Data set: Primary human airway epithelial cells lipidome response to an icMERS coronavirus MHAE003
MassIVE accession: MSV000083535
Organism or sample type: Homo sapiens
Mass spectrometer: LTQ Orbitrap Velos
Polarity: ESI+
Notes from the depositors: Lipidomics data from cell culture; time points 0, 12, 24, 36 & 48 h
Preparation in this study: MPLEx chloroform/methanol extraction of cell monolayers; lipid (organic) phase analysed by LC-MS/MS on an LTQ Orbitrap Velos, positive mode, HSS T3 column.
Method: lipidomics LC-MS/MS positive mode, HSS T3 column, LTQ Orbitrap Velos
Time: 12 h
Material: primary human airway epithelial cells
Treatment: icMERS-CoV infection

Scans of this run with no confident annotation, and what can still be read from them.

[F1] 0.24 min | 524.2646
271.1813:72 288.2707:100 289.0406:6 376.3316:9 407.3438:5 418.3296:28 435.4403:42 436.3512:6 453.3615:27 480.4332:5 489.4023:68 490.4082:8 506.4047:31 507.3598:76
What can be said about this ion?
Composition C23H38N7O5S+; not identified further. A better scan would help confirm this.

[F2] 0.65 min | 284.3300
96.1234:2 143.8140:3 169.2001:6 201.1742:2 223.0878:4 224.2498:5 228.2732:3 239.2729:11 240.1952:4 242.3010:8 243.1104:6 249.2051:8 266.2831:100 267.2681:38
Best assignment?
Tentative composition C19H42N+. Some main peaks are unassigned, so the spectrum may be mixed.

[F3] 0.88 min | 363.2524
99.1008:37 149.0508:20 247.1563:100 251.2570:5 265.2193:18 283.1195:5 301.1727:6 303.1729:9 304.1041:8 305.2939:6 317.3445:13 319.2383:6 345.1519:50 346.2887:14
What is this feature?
Composition C22H35O4+; not identified further. A better scan would help confirm this. Some main peaks are unassigned, so the spectrum may be mixed.

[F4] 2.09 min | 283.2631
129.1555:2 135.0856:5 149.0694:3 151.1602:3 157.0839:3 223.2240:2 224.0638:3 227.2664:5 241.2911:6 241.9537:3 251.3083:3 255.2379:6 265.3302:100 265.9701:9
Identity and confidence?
Composition C18H35O2+; not identified further. A better scan would help confirm this. Some main peaks are unassigned, so the spectrum may be mixed.

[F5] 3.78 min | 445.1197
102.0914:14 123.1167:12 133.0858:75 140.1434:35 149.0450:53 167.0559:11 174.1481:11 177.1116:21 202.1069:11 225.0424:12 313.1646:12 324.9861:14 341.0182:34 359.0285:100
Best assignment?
Likely siloxane background ion. A better scan would help confirm this.

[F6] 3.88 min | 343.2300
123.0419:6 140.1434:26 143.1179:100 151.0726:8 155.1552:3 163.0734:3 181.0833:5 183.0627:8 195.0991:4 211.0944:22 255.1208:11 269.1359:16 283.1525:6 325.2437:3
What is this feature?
Small ions: 143.1179 C7H15N2O+, 140.1434 C9H18N+.

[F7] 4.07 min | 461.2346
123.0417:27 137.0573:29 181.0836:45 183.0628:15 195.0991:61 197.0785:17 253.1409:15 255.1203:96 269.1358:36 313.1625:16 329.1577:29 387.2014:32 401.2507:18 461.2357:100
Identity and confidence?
No confident match or formula.

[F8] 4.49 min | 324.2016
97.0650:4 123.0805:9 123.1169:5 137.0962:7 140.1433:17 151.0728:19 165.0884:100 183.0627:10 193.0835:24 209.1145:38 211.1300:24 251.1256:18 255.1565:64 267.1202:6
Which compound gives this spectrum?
Small ions: 140.1433 C9H18N+, 123.0805 C8H11O+.
